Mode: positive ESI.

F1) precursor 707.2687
m/z 191.069 / 74 <C11H11O3+>; 201.052 / 69 <C12H9O3+>; 219.064 / 69 <C12H11O4+>; 279.141 / 46 <C12H23O7+>; 297.148 / 95 <C19H21O3+>; 299.163 / 100 <C19H23O3+>; 315.157 / 74 <C19H23O4+>; 325.143 / 58 <C20H21O4+>; 327.154 / 55; 343.156 / 44; 375.177 / 54; 435.200 / 50 <C23H31O8+>; 463.196 / 98 <C24H31O9+>; 569.243 / 88 <C31H37O10+>
Interpretation: Best ion formula, uncertain: C38H43O13+. Another ion of the same compound would help confirm this. Confidence 0.85. It comes off at 279 s.

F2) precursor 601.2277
m/z 105.034 / 88 <C7H5O+>; 124.040 / 69; 175.073 / 75 <C11H11O2+>; 201.052 / 79 <C12H9O3+>; 219.063 / 55 <C12H11O4+>; 267.136 / 55 <C18H19O2+>; 279.179 / 68 <C13H27O6+>; 299.163 / 81 <C19H23O3+>; 309.149 / 95 <C20H21O3+>; 327.160 / 100 <C20H23O4+>; 341.136 / 70 <C20H21O5+>; 345.169 / 52 <C20H25O5+>; 359.146 / 58 <C20H23O6+>; 449.197 / 55
Interpretation: Best ion formula, uncertain: C31H37O12+. Confidence 0.68. It comes off at 282 s.

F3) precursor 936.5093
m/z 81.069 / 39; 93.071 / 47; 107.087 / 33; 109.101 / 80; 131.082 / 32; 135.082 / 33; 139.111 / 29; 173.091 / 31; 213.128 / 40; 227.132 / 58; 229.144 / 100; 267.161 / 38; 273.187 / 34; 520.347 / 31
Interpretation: By mass alone: 107.087 C8H11+, 93.071 C7H9+. Formula: undetermined. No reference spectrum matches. It comes off at 283 s.

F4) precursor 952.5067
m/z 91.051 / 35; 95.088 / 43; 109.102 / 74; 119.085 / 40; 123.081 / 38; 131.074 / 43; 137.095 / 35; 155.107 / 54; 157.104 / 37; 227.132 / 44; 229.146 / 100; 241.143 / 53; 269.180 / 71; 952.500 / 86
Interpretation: By mass alone: 109.102 C8H13+. Formula: undetermined. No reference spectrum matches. It comes off at 292 s.

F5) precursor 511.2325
m/z 105.033 / 100 <C7H5O+>; 109.102 / 16 <C8H13+>; 123.080 / 14 <C8H11O+>; 149.096 / 16 <C10H13O+>; 163.074 / 13 <C10H11O2+>; 171.116 / 15 <C13H15+>; 311.170 / 16 <C13H27O8+>; 327.120 / 23 <C19H19O5+>; 329.177 / 26 <C20H25O4+>; 343.253 / 18; 425.345 / 17; 426.345 / 16; 451.205 / 16; 511.225 / 52
Interpretation: Best ion formula, uncertain: C29H35O8+. Confidence 0.81. It comes off at 295 s.

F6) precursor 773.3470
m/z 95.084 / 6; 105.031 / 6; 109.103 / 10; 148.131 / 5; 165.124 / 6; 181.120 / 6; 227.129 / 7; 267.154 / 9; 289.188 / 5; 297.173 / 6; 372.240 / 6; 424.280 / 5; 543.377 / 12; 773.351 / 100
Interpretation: By mass alone: 109.103 C8H13+. Formula: undetermined. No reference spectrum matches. It comes off at 295 s.

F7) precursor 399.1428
m/z 149.023 / 6 <C8H5O3+>; 189.091 / 4 <C12H13O2+>; 209.079 / 10 <C11H13O4+>; 217.086 / 16 <C13H13O3+>; 245.081 / 100 <C14H13O4+>; 246.083 / 9; 277.109 / 18 <C15H17O5+>; 283.097 / 4 <C17H15O4+>; 311.131 / 25 <C19H19O4+ loss of C3H4O3>; 321.111 / 6 <C20H17O4+ loss of C2H6O3>; 339.121 / 15 <C20H19O5+ loss of C2H4O2>; 349.107 / 15 <C21H17O5+ loss of CH6O2>; 366.106 / 4; 381.133 / 34 <C22H21O6+ loss of H2O>
Interpretation: Ion C22H23O7+, likely [M+H]+ of C22H22O7; structure open. Confidence 0.86. It comes off at 297 s.

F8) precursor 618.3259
m/z 105.034 / 19 <C7H5O+>; 107.085 / 11 <C8H11+>; 255.177 / 11 <C18H23O+>; 283.169 / 42 <C19H23O2+>; 301.182 / 36; 311.166 / 46; 313.109 / 11; 329.178 / 56; 345.169 / 18 <C20H25O5+>; 346.180 / 11; 347.186 / 48 <C20H27O5+>; 423.209 / 11; 451.210 / 18; 469.222 / 100 <C27H33O7+>
Interpretation: Best ion formula, uncertain: C33H48NO10+. This scan alone may not settle the call. Confidence 0.82. It comes off at 300 s.

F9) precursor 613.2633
m/z 157.102 / 23 <C12H13+>; 205.086 / 45 <C12H13O3+>; 233.084 / 40; 237.160 / 25; 265.109 / 60 <C14H17O5+>; 265.161 / 40; 283.167 / 87 <C19H23O2+>; 293.153 / 33 <C20H21O2+>; 311.166 / 100; 325.124 / 42 <C23H17O2+>; 329.173 / 48 <C20H25O4+>; 353.176 / 39; 371.192 / 52 <C15H31O10+>; 491.230 / 58 <C26H35O9+>
Interpretation: Best ion formula, uncertain: C33H41O11+. Confidence 0.66. It comes off at 305 s.

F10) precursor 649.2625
m/z 105.034 / 100 <C7H5O+>; 147.081 / 7 <C10H11O+>; 175.076 / 37 <C11H11O2+>; 185.062 / 9; 203.070 / 41 <C12H11O3+>; 217.087 / 9 <C13H13O3+>; 243.100 / 12 <C15H15O3+>; 253.162 / 10 <C11H25O6+>; 271.171 / 9 <C18H23O2+>; 281.155 / 24 <C19H21O2+>; 299.166 / 36; 309.152 / 8 <C13H25O8+>; 327.160 / 34 <C20H23O4+>; 509.218 / 17 <C29H33O8+>
Interpretation: Best ion formula, uncertain: C36H41O11+. Confidence 0.84. It comes off at 308 s.

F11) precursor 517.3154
m/z 109.102 / 58 <C8H13+>; 123.085 / 24; 125.096 / 22 <C8H13O+>; 165.090 / 30 <C10H13O2+>; 173.136 / 22; 207.101 / 29 <C12H15O3+>; 399.148 / 21; 399.243 / 17; 417.264 / 100 <C25H37O5+>; 465.300 / 29; 483.312 / 33; 499.306 / 68 <C30H43O6+ loss of H2O>; 501.329 / 22; 517.317 / 98 <C30H45O7+ precursor>
Interpretation: Best ion formula, uncertain: C30H45O7+. Confidence 0.85. It comes off at 314 s.

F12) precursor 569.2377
m/z 93.068 / 29 <C7H9+>; 107.084 / 37 <C8H11+>; 123.082 / 40 <C8H11O+>; 135.079 / 28 <C9H11O+>; 171.120 / 49; 173.131 / 30 <C13H17+>; 175.076 / 80 <C11H11O2+>; 203.069 / 81 <C12H11O3+>; 217.087 / 33 <C13H13O3+>; 245.083 / 28 <C7H17O9+>; 263.091 / 28 <C14H15O5+>; 281.161 / 34 <C12H25O7+>; 299.162 / 100 <C19H23O3+>; 327.159 / 31 <C20H23O4+>
Interpretation: Best ion formula, uncertain: C31H37O10+. This scan alone may not settle the call. Confidence 0.82. It comes off at 320 s.
Ranked candidates for C31H36O10 [M+H]+: staminol D, C=CC1C(OC(=O)c2ccccc2)C2C3(C)C=C(OC(C)=O)C(=O)C(C)(C)C3CC(OC(C)=O)C2(O)C(=O)C1(C)O: 14%; CC(=O)OC1C(=O)C2(C)C=CC3OCC3(OC(C)=O)C2C(OC(=O)c2ccccc2)C2(O)CC(O)C(C)=C1C2(C)C: 5%; other: 81%

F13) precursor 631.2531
m/z 105.034 / 100 <C7H5O+>; 175.076 / 32 <C11H11O2+>; 183.118 / 9 <C14H15+>; 203.070 / 47 <C12H11O3+>; 217.086 / 13 <C13H13O3+>; 241.127 / 8 <C9H21O7+>; 281.156 / 22 <C12H25O7+>; 283.169 / 12 <C19H23O2+>; 295.168 / 22 <C20H23O2+>; 299.166 / 30; 311.166 / 12; 313.179 / 13 <C20H25O3+>; 553.239 / 10; 554.252 / 10
Interpretation: Best ion formula, uncertain: C36H39O10+. Another ion of the same compound would help confirm this. Confidence 0.82. It comes off at 323 s.

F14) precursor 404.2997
m/z 109.102 / 18 <C8H13+>; 149.133 / 21 <C11H17+>; 155.107 / 14 <C9H15O2+>; 163.149 / 12 <C12H19+>; 173.124 / 16; 173.134 / 12 <C13H17+>; 229.144 / 100 <C12H21O4+>; 233.224 / 12; 243.213 / 27; 261.222 / 90 <C18H29O+>; 269.177 / 12; 277.218 / 23 <C18H29O2+>; 353.270 / 80; 354.270 / 12
Interpretation: Ion C21H42NO6+, likely [M+NH4]+ of C21H38O6; structure open. Confidence 0.88. It comes off at 326 s.

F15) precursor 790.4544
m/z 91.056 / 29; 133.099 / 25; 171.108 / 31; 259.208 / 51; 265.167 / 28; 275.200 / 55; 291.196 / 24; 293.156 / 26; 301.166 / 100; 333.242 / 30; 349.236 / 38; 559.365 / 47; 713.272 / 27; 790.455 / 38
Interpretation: Formula: undetermined. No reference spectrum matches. It comes off at 327 s.

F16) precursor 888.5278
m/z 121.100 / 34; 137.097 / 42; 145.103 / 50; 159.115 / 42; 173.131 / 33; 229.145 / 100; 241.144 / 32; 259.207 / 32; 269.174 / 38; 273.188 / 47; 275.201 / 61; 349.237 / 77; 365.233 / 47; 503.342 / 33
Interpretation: By mass alone: 137.097 C9H13O+. Formula: undetermined. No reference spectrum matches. It comes off at 328 s.

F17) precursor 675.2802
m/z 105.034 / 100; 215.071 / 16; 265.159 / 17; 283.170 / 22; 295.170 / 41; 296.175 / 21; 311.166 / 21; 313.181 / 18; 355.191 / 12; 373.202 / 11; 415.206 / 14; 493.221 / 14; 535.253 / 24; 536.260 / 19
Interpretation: Ranked ion formulas (unconfirmed): C38H43O11+, score 0.14; C31H47O16+, score 0.10. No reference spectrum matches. It comes off at 337 s.

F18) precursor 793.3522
m/z 105.034 / 16 <C7H5O+>; 117.066 / 16 <C4H9N2O2+>; 121.104 / 22; 125.100 / 18; 129.072 / 19; 131.087 / 32 <C10H11+>; 136.081 / 12; 139.111 / 19 <C9H15O+>; 215.129 / 20 <C11H19O4+>; 221.151 / 17; 259.167 / 12; 294.167 / 16; 451.375 / 12; 793.352 / 100 <C42H53N2O13+ precursor>
Interpretation: Best ion formula, uncertain: C42H53N2O13+. Another ion of the same compound would help confirm this. Confidence 0.87. It comes off at 339 s.

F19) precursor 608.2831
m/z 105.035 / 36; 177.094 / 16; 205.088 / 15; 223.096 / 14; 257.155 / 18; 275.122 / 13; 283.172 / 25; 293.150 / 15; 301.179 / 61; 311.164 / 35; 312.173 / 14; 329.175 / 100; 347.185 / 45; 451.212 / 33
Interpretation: Formula: undetermined. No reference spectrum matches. It comes off at 343 s.

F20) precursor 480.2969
m/z 123.044 / 24 <C7H7O2+>; 123.081 / 38 <C8H11O+>; 147.082 / 23 <C10H11O+>; 149.096 / 23 <C10H13O+>; 161.098 / 41; 175.111 / 24 <C12H15O+>; 189.091 / 30 <C12H13O2+>; 203.143 / 24 <C14H19O+>; 209.131 / 25 <C16H17+>; 217.159 / 75 <C15H21O+>; 227.144 / 58 <C16H19O+>; 245.154 / 100 <C16H21O2+>; 313.181 / 32; 347.184 / 71 <C20H27O5+>
Interpretation: Ion C26H42NO7+, likely [M+NH4]+ of C26H38O7; structure open. Likely class: Prenol lipids. This scan alone may not settle the call. Confidence 0.91. It comes off at 345 s.

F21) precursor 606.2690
m/z 105.034 / 100 <C7H5O+>; 149.061 / 8 <C9H9O2+>; 149.096 / 8 <C10H13O+>; 163.113 / 7 <C11H15O+>; 265.161 / 11; 269.116 / 6 <C17H17O3+>; 281.153 / 13 <C19H21O2+>; 283.173 / 19 <C12H27O7+>; 293.153 / 34 <C20H21O2+>; 294.163 / 18; 310.156 / 11 <C23H20N+>; 311.163 / 54 <C20H23O3+>; 327.153 / 9; 415.184 / 6
Interpretation: Best ion formula, uncertain: C34H40NO9+. Another ion of the same compound would help confirm this. Confidence 0.58. It comes off at 352 s.

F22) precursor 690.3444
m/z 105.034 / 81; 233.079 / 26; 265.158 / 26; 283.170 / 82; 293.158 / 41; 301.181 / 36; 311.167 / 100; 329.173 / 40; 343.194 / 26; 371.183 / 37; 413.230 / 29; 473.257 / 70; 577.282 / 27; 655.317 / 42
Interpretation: Ranked ion formulas (unconfirmed): C43H48NO7+, score 0.14. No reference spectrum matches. It comes off at 353 s.

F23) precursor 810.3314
m/z 263.145 / 30; 281.152 / 40 <C19H21O2+>; 291.136 / 36 <C20H19O2+>; 309.149 / 66 <C20H21O3+>; 327.161 / 40; 369.166 / 40; 387.181 / 32; 429.188 / 100; 430.193 / 27; 447.201 / 69; 489.215 / 47; 551.222 / 54 <C31H35O9+>; 733.292 / 32; 775.302 / 30 <C42H47O14+ loss of H2O + NH3>
Interpretation: Best ion formula, uncertain: C42H52NO15+. Confidence 0.57. It comes off at 355 s.

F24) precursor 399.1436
m/z 149.022 / 5 <C8H5O3+>; 189.055 / 5 <C11H9O3+>; 209.082 / 15 <C11H13O4+>; 217.085 / 17 <C13H13O3+>; 245.082 / 100 <C14H13O4+>; 246.085 / 7; 277.106 / 23 <C15H17O5+>; 278.111 / 6; 311.128 / 32 <C19H19O4+ loss of C3H4O3>; 339.125 / 17 <C20H19O5+ loss of C2H4O2>; 349.104 / 9 <C21H17O5+ loss of CH6O2>; 381.135 / 34 <C22H21O6+ loss of H2O>; 382.138 / 5; 399.147 / 4 <C22H23O7+ precursor>
Interpretation: Ion C22H23O7+, likely [M+H]+ of C22H22O7; structure open. Confidence 0.86. It comes off at 355 s.

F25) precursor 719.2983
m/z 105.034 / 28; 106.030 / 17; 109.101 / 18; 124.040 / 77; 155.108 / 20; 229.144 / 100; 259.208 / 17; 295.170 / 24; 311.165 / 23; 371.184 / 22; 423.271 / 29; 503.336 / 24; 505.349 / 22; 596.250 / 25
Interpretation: Ranked ion formulas (unconfirmed): C30H47N4O16+, score 0.12. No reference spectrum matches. It comes off at 360 s.

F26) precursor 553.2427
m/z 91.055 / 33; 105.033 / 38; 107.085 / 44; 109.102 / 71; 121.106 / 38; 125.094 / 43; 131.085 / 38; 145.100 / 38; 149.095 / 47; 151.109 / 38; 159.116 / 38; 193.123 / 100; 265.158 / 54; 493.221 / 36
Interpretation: Mass differences fit C2H4O2 to 493.221. By mass alone: 109.102 C8H13+. Formula: undetermined. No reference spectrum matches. It comes off at 363 s.

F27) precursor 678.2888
m/z 105.033 / 100 <C7H5O+>; 106.037 / 40; 124.041 / 12 <C6H6NO2+>; 161.098 / 8; 187.073 / 9; 216.077 / 8 <C14H11NNa+>; 249.164 / 10 <C19H21+>; 267.172 / 18; 295.172 / 15; 313.175 / 8 <C18H26NaO3+>; 355.186 / 9; 418.194 / 8; 530.248 / 8; 600.268 / 11
Interpretation: Best ion formula, uncertain: C35H45NNaO11+. Another ion of the same compound would help confirm this. Confidence 0.63. It comes off at 363 s.

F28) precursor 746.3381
m/z 105.034 / 26 <C7H5O+>; 265.160 / 35 <C19H21O+>; 283.166 / 24 <C19H23O2+>; 293.152 / 100 <C20H21O2+>; 294.158 / 16; 311.163 / 79 <C20H23O3+>; 329.178 / 23 <C13H29O9+>; 353.174 / 45 <C22H25O4+>; 371.185 / 42 <C22H27O5+>; 413.198 / 56; 431.205 / 29 <C24H31O7+>; 533.237 / 15 <C28H37O10+>; 607.279 / 18 <C31H43O12+>; 746.335 / 15 <C38H52NO14+ precursor>
Interpretation: Best ion formula, uncertain: C38H52NO14+. Confidence 0.59. It comes off at 364 s.

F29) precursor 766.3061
m/z 105.033 / 84 <C7H5O+>; 269.160 / 31 <C11H25O7+>; 279.131 / 43; 297.150 / 100 <C19H21O3+>; 315.160 / 35 <C19H23O4+>; 325.141 / 76 <C20H21O4+>; 343.151 / 67; 357.169 / 45 <C21H25O5+>; 385.164 / 64 <C22H25O6+>; 445.189 / 39; 477.210 / 62; 505.198 / 74; 627.250 / 67; 628.251 / 40
Interpretation: Best ion formula, uncertain: C40H48NO14+. This scan alone may not settle the call. Confidence 0.82. It comes off at 369 s.

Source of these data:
Sample origin: Euphorbia cyparissias
Acquired on: Maxis II q-TOF
Preparation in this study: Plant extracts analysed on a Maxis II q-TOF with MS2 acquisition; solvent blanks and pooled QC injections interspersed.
Project: Various plant parts
MassIVE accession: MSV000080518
